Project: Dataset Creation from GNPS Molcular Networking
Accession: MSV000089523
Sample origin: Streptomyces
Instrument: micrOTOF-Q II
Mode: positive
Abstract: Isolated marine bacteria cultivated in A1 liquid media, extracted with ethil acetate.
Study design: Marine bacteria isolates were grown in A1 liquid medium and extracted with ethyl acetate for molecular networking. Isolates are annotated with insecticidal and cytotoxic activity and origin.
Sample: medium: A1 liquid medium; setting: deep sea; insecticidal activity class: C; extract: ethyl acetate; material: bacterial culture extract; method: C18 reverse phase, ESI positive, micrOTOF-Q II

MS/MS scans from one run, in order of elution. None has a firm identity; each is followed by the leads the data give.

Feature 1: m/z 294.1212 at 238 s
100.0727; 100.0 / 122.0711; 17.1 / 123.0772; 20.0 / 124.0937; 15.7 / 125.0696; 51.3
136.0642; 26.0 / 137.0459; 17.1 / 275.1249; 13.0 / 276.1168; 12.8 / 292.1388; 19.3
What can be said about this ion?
No confident match or formula.

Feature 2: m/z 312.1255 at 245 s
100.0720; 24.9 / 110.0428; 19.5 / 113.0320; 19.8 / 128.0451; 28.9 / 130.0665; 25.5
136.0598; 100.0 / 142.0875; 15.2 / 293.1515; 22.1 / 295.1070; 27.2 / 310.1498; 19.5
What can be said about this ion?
By mass alone: 142.0875 C7H12NO2+.

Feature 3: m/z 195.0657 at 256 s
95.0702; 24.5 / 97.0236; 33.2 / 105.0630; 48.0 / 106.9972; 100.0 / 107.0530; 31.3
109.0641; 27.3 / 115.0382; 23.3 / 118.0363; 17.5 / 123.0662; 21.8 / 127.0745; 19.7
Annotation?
Assigned ions: 115.0382 C5H7O3+, 109.0641 C7H9O+. Tentative composition C10H11O4+. Much of the strong signal is not assigned to this ion.

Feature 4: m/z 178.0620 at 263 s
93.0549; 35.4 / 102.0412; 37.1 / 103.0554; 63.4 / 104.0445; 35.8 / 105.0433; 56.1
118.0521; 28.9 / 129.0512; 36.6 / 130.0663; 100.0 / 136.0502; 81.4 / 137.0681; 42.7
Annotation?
Mass differences fit C2H2O to 136.0502.

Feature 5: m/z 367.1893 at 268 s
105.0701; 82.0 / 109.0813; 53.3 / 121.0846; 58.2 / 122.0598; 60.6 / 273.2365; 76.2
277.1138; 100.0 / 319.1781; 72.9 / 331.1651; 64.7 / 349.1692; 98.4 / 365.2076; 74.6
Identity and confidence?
Mass differences fit 2 H2O to 331.1651. By mass alone: 121.0846 C5H13O3+.

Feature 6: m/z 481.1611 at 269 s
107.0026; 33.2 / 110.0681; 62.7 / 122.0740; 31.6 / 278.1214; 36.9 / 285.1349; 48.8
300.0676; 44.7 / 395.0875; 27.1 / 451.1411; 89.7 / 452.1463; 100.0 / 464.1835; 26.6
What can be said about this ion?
No annotation.

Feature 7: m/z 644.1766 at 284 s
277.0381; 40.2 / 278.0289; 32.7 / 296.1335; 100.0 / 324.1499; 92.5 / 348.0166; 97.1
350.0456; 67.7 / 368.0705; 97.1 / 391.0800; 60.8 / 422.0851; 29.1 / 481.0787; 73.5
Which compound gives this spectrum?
Tentative formulas, best first: C34H30NO12+, score 0.13.

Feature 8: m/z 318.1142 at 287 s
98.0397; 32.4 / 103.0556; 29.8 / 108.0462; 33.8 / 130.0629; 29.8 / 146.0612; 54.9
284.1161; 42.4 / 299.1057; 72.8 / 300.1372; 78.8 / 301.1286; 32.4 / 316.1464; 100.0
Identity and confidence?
Tentative composition C12H17N5NaO4+. Another ion of the same compound would help confirm this.
